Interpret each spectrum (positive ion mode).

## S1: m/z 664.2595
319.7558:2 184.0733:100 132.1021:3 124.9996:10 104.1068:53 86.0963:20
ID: Fragments with one fitting formula: 104.1068 C5H14NO+, 86.0963 C5H12N+. Retention 15.8 min.

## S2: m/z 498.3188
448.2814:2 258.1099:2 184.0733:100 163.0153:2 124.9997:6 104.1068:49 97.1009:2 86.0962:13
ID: A weak lead: LPC 15:0;O, C23H48NO8P, [M+H]+. Retention 15.9 min.
Peak assignments: 86.0962 C5H12N+; 104.1068 C5H14NO+; 124.9997 C2H6O4P+; 184.0733 C5H15NO4P+

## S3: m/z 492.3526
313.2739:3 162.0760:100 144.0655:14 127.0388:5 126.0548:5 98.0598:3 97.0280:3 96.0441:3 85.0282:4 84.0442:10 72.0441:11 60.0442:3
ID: Ion C25H50NO8+, likely [M+H]+ of C25H49NO8; structure open. Retention 16.0 min.
Candidates for C25H49NO8 [M+H]+, with the chance of each: 19% CCCCCCCCCCCCCCCC(=O)OCC(O)COC1OC(CO)C(O)C(O)C1N (in silico); 81% something else
Peak assignments: 72.0441 C3H6NO+; 84.0442 C4H6NO+; 85.0282 C4H5O2+; 126.0548 C6H8NO2+; 127.0388 C6H7O3+; 144.0655 C6H10NO3+; 162.0760 C6H12NO4+

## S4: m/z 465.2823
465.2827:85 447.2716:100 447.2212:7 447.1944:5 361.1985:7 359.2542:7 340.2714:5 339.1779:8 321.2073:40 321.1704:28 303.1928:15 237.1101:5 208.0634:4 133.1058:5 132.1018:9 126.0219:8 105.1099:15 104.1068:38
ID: Composition C24H42NaO7+; not identified further. A better scan would help confirm this. Retention 16.2 min.

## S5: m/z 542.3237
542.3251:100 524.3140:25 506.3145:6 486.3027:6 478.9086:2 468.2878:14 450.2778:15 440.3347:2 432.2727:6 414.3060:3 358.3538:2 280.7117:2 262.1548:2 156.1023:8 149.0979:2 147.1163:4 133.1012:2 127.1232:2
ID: Mass differences fit H2O to 524.3140. Fragments with one fitting formula: 147.1163 C11H15+, 133.1012 C10H13+, 127.1232 C7H15N2+. Retention 16.4 min.

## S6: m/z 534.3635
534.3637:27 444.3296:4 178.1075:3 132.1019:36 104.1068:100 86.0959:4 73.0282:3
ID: Best ion formula, uncertain: C27H52NO9+. Retention 16.4 min.
Peak assignments: 86.0959 C5H12N+; 104.1068 C5H14NO+; 132.1019 C6H14NO2+; 534.3637 precursor

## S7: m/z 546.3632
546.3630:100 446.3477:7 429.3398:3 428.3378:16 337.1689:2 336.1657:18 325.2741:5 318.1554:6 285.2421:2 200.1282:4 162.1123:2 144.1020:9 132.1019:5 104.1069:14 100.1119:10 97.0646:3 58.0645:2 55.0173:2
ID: Best ion formula, uncertain: C28H52NO9+. Retention 16.7 min.
Peak assignments: 55.0173 C3H3O+; 58.0645 C3H8N+; 97.0646 C6H9O+; 100.1119 C6H14N+; 104.1069 C5H14NO+; 132.1019 C6H14NO2+; 144.1020 C7H14NO2+; 162.1123 C7H16NO3+; 200.1282 C10H18NO3+; 285.2421 C17H33O3+; 318.1554 C14H24NO7+; 325.2741 C20H37O3+; 336.1657 C14H26NO8+; 428.3378 C24H46NO5+; 446.3477 C24H48NO6+; 546.3630 precursor

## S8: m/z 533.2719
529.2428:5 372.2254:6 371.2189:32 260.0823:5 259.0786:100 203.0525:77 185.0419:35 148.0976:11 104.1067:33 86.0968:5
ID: Ion C27H42NaO9+, likely [M+Na]+ of C27H42O9; structure open. Retention 16.7 min.
Peak assignments: 185.0419 C6H10NaO5+; 203.0525 C6H12NaO6+; 259.0786 C9H16NaO7+; 371.2189 C21H32NaO4+

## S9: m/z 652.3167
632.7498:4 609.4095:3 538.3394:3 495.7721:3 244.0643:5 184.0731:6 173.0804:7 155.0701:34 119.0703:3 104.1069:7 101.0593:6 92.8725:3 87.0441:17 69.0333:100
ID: Ion C29H50NO15+, likely [M+NH4]+ of C29H46O15; structure open. Retention 16.8 min.
Candidates for C29H46O15 [M+NH4]+, with the chance of each: 17% COC(=O)CC(C)OC(=O)CC(C)OC(=O)CC(C)OC(=O)CC(C)OC(=O)CC(C)OC(=O)CC(C)OC(=O)CC(C)O (in silico); 83% something else
Peak assignments: 69.0333 C4H5O+; 87.0441 C4H7O2+; 101.0593 C5H9O2+; 155.0701 C8H11O3+; 173.0804 C8H13O4+

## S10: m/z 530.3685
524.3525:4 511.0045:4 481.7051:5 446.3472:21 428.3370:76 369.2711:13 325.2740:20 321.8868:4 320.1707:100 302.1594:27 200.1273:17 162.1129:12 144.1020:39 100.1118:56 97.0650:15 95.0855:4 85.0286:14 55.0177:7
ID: Best ion formula, uncertain: C28H52NO8+. Retention 16.9 min.
Peak assignments: 55.0177 C3H3O+; 85.0286 C4H5O2+; 95.0855 C7H11+; 97.0650 C6H9O+; 100.1118 C6H14N+; 144.1020 C7H14NO2+; 162.1129 C7H16NO3+; 200.1273 C10H18NO3+; 302.1594 C14H24NO6+; 320.1707 C14H26NO7+; 325.2740 C20H37O3+; 428.3370 C24H46NO5+; 446.3472 C24H48NO6+

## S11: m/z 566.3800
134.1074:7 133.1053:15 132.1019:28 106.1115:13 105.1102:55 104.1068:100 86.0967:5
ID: Fragments with one fitting formula: 132.1019 C6H14NO2+, 104.1068 C5H14NO+, 86.0967 C5H12N+. Retention 17.0 min.

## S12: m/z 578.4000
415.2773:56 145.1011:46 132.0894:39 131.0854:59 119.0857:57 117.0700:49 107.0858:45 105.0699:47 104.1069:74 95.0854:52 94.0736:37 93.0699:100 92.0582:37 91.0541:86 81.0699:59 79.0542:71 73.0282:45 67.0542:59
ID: Fragments with one fitting formula: 145.1011 C11H13+, 131.0854 C10H11+, 119.0857 C9H11+, 117.0700 C9H9+, 107.0858 C8H11+, 105.0699 C8H9+, 104.1069 C5H14NO+, 95.0854 C7H11+, 93.0699 C7H9+, 91.0541 C7H7+, 81.0699 C6H9+, 79.0542 C6H7+, 73.0282 C3H5O2+, 67.0542 C5H7+. Retention 17.2 min.

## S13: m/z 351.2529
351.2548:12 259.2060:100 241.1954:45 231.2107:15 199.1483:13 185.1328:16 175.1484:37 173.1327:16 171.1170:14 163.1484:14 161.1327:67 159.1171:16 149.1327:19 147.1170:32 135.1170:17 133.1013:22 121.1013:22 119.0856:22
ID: Likely the lipid MG 18:4 (C21H34O4, [M+H]+). Retention 17.4 min.
Peak assignments: 119.0856 C9H11+; 121.1013 C9H13+; 133.1013 C10H13+; 135.1170 C10H15+; 147.1170 C11H15+; 149.1327 C11H17+; 159.1171 C12H15+; 161.1327 C12H17+; 163.1484 C12H19+; 171.1170 C13H15+; 173.1327 C13H17+; 175.1484 C13H19+; 185.1328 C14H17+; 231.2107 C17H27+; 241.1954 C18H25+; 259.2060 C18H27O+; 351.2548 precursor

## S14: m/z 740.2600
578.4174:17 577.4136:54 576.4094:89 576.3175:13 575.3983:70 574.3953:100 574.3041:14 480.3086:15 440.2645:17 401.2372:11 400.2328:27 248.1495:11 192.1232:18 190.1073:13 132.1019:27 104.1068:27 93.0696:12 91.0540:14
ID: Fragments with one fitting formula: 132.1019 C6H14NO2+, 104.1068 C5H14NO+, 93.0696 C7H9+, 91.0540 C7H7+. Retention 17.6 min.

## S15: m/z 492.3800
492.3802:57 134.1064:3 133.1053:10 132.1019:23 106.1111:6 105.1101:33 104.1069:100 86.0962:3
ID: Tentatively LDGCC 16:0, CCCCCCCCCCCCCCCC(=O)OCC(O)COC(OCC[N+](C)(C)C)C(=O)[O-] or a related isomer (C26H51NO7, [M+H]+). What was isolated is the M+2 isotope of that ion. Retention 17.7 min.

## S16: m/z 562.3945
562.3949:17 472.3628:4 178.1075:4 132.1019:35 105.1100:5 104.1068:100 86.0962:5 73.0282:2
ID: Fragments with one fitting formula: 132.1019 C6H14NO2+, 104.1068 C5H14NO+, 86.0962 C5H12N+. Formula candidates: C29H56NO9+ 0.83. Retention 17.8 min.

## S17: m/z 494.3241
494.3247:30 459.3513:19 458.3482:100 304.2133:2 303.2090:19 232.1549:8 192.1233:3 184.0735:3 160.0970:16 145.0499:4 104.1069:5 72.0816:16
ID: Mass differences fit HCl to 458.3482. Fragments with one fitting formula: 160.0970 C7H14NO3+. Retention 17.8 min.

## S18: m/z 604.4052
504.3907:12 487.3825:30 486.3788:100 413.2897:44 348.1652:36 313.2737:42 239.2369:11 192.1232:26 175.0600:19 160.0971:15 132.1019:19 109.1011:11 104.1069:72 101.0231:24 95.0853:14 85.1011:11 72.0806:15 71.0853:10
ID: Fragments with one fitting formula: 160.0971 C7H14NO3+, 132.1019 C6H14NO2+, 109.1011 C8H13+, 104.1069 C5H14NO+, 101.0231 C4H5O3+, 95.0853 C7H11+, 85.1011 C6H13+, 72.0806 C4H10N+, 71.0853 C5H11+. Retention 17.9 min.

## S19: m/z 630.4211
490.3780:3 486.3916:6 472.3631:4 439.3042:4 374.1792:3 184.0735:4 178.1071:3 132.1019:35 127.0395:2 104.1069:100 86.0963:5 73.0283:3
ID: Fragments with one fitting formula: 132.1019 C6H14NO2+, 104.1069 C5H14NO+, 86.0963 C5H12N+. Retention 18.0 min.

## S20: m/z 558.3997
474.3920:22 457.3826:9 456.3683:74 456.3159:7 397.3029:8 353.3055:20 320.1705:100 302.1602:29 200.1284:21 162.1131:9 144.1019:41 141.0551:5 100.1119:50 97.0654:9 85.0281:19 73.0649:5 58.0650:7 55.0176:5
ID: Best ion formula, uncertain: C30H56NO8+. Retention 18.0 min.
Peak assignments: 55.0176 C3H3O+; 58.0650 C3H8N+; 73.0649 C4H9O+; 85.0281 C4H5O2+; 97.0654 C6H9O+; 100.1119 C6H14N+; 141.0551 C7H9O3+; 144.1019 C7H14NO2+; 162.1131 C7H16NO3+; 200.1284 C10H18NO3+; 302.1602 C14H24NO6+; 320.1705 C14H26NO7+; 353.3055 C22H41O3+; 456.3683 C26H50NO5+

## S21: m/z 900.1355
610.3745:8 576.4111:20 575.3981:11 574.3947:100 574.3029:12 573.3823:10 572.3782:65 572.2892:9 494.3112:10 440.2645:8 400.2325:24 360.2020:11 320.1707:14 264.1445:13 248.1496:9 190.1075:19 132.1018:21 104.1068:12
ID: Fragments with one fitting formula: 132.1018 C6H14NO2+, 104.1068 C5H14NO+. Retention 18.0 min.

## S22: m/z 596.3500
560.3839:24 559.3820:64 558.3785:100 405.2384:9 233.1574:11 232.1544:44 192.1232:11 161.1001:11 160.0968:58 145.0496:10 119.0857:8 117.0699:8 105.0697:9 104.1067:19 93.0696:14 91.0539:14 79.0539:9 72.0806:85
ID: Fragments with one fitting formula: 160.0968 C7H14NO3+, 145.0496 C6H9O4+, 119.0857 C9H11+, 117.0699 C9H9+, 105.0697 C8H9+, 104.1067 C5H14NO+, 93.0696 C7H9+, 91.0539 C7H7+, 79.0539 C6H7+, 72.0806 C4H10N+. Retention 18.2 min.

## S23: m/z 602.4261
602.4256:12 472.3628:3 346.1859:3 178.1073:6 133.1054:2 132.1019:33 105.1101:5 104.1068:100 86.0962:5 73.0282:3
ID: Fragments with one fitting formula: 132.1019 C6H14NO2+, 104.1068 C5H14NO+. Formula candidates: C32H60NO9+ 0.77. Retention 18.2 min.

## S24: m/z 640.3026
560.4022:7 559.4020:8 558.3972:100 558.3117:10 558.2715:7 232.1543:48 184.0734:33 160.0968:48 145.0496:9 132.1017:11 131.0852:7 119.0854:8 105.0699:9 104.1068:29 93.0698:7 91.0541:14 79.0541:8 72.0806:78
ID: Fragments with one fitting formula: 160.0968 C7H14NO3+, 145.0496 C6H9O4+, 132.1017 C6H14NO2+, 131.0852 C10H11+, 119.0854 C9H11+, 105.0699 C8H9+, 104.1068 C5H14NO+, 93.0698 C7H9+, 91.0541 C7H7+, 79.0541 C6H7+, 72.0806 C4H10N+. Retention 18.2 min.

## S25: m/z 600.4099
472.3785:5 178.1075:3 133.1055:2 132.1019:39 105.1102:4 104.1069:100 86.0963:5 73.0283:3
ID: Fragments with one fitting formula: 132.1019 C6H14NO2+, 104.1069 C5H14NO+. Formula candidates: C32H58NO9+ 0.71. Retention 18.3 min.

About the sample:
Source given for the study: environmental samples
Acquired on: Q Exactive
Preparation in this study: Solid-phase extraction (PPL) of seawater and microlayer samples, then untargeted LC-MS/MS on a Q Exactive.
Extract: solid-phase extraction (PPL)
Material: total organic matter
Setting: seaspray mesocosm
Dataset: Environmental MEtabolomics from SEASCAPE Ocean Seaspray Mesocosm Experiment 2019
